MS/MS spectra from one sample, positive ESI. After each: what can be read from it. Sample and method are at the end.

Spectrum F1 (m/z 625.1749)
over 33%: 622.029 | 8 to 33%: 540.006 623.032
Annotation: The ion is C28H33O16+. Much of the strong signal is not assigned to this ion. Elutes at 3.0 min.

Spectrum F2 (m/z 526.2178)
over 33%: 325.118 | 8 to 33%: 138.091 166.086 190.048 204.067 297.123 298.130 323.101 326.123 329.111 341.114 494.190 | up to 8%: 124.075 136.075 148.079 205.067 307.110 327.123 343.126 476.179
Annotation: C27H32N3O8+; most likely C27H31N3O8 as [M+H]+. No structure assigned. Likely class: Tetrapyrroles and derivatives. Confidence 0.84. Elutes at 4.1 min.
Peaks:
  124.075 = C7H10NO+
  136.075 = C8H10NO+
  138.091 = C8H12NO+
  166.086 = C9H12NO2+
  204.067 = C11H10NO3+
  297.123 = C17H17N2O3+
  298.130 = C14H20NO6+
  307.110 = C18H15N2O3+
  323.101 = C18H15N2O4+
  325.118 = C18H17N2O4+
  341.114 = C18H17N2O5+
  476.179 = C26H26N3O6+
  494.190 = C26H28N3O7+

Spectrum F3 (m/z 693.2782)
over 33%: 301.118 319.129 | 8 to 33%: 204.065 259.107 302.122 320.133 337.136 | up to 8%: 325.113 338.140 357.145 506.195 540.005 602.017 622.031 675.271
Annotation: C35H41N4O11+; most likely C35H40N4O11 as [M+H]+. No structure assigned. Likely class: Tetrapyrroles and derivatives. Confidence 0.73. Elutes at 4.1 min.
Peaks:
  204.065 = C11H10NO3+
  259.107 = C14H15N2O3+
  301.118 = C16H17N2O4+
  319.129 = C16H19N2O5+
  337.136 = C11H21N4O8+
  357.145 = C19H21N2O5+
Ranked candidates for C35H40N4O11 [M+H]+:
  11% COC(=O)C1C(=O)c2c([nH]c(Cc3[nH]c(C=O)c(C)c3CCO)c2C)C1c1[nH]c(C=C2NC(=O)C(C(O)CO)=C2CO)c(C)c1CCC(=O)O (in silico)
  89% something else

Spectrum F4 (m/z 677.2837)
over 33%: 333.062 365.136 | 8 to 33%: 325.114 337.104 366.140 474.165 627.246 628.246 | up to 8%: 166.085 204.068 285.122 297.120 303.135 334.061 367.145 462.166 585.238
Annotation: Ion formula probably C35H41N4O10+. A better scan would help confirm this. Confidence 0.67. Elutes at 4.4 min.
Peaks:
  285.122 = C16H17N2O3+
  303.135 = C16H19N2O4+
  337.104 = C15H17N2O7+
  365.136 = C17H21N2O7+
  462.166 = C25H24N3O6+
  474.165 = C26H24N3O6+
  585.238 = C32H33N4O7+
  627.246 = C34H35N4O8+

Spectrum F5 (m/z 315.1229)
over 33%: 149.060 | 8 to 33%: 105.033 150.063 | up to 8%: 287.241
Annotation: [M+H]+ of C18H18O5; probably Diethylene glycol dibenzoate, O=C(OCCOCCOC(=O)c1ccccc1)c1ccccc1 or a near isomer. Confidence 0.89. Elutes at 7.8 min.
Peaks:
  105.033 = C7H5O+
  149.060 = C9H9O2+
Ranked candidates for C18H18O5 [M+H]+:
  42% Diethylene glycol dibenzoate, O=C(OCCOCCOC(=O)c1ccccc1)c1ccccc1
  58% something else

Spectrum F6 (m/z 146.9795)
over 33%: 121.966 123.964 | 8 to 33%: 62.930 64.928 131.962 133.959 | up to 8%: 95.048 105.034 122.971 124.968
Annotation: Likely inorganic or metal-containing ion. Confidence 0.80. Elutes at 9.2 min.

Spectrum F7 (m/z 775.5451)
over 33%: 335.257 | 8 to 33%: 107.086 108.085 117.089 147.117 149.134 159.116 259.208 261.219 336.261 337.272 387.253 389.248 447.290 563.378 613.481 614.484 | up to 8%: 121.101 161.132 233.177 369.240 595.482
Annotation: Ion formula probably C42H80O10P+. A better scan would help confirm this. Confidence 0.72. Elutes at 10.2 min.
Peaks:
  107.086 = C8H11+
  121.101 = C9H13+
  147.117 = C11H15+
  159.116 = C12H15+
  161.132 = C12H17+
  335.257 = C21H35O3+
  337.272 = C21H37O3+
  389.248 = C27H33O2+
  595.482 = C36H68O4P+
  614.484 = C39H67O3P+•

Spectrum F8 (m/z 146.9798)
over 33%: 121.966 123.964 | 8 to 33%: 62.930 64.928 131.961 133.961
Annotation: Likely inorganic or metal-containing ion. Confidence 0.80. Elutes at 10.2 min.

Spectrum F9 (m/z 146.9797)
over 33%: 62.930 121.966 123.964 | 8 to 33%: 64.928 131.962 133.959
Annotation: Likely inorganic or metal-containing ion. Confidence 0.80. Elutes at 10.8 min.

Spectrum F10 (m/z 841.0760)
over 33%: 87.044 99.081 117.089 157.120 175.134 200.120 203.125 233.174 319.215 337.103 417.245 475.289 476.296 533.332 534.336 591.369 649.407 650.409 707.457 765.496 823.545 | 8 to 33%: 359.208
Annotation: Fragments with one fitting formula: 99.081 C6H11O+, 87.044 C4H7O2+. No formula scored well. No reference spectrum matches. Elutes at 10.8 min.

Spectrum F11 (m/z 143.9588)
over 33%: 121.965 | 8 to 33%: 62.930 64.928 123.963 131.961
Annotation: Likely inorganic or metal-containing ion. Confidence 0.80. Elutes at 10.9 min.

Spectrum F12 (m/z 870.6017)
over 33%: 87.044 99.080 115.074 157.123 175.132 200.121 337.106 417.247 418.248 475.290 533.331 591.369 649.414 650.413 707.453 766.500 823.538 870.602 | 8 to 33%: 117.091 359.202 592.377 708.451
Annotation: Fragments with one fitting formula: 157.123 C9H17O2+, 87.044 C4H7O2+. No formula scored well. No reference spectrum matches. Elutes at 11.0 min.

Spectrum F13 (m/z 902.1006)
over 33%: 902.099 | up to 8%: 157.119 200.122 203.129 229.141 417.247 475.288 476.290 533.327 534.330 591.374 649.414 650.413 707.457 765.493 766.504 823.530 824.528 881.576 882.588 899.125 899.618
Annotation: No formula scored well. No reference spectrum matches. Elutes at 11.1 min.

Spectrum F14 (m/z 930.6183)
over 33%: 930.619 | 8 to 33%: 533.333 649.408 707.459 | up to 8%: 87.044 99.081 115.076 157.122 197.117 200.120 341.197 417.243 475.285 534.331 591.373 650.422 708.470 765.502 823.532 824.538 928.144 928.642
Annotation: Fragments with one fitting formula: 99.081 C6H11O+, 87.044 C4H7O2+. No formula scored well. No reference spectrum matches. Elutes at 11.3 min.

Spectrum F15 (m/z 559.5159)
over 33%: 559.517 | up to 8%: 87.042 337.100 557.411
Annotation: The ion is C34H68N2NaO2+. This ion alone may not settle the call. Elutes at 11.9 min.

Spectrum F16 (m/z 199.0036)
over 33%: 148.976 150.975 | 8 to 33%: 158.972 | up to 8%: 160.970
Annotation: Likely inorganic or metal-containing ion. Confidence 0.80. Elutes at 13.2 min.

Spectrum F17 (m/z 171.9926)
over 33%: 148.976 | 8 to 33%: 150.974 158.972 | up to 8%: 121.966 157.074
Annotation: Likely inorganic or metal-containing ion. Confidence 0.80. Elutes at 13.2 min.

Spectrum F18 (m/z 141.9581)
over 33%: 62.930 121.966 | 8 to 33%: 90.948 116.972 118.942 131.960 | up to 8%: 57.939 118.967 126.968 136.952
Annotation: Likely inorganic or metal-containing ion. Confidence 0.80. Elutes at 13.2 min.

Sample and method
Source given for the study: food metagenome
Mass spectrometer: maXis
Preparation in this study: Food samples extracted following Global FoodOmics protocol; analysed by untargeted LC-MS/MS on a maXis qTOF instrument; injection volume and dilution vary.
Sample: material: armenian cucumber
Data set: GFOP - subsets - Qemistree
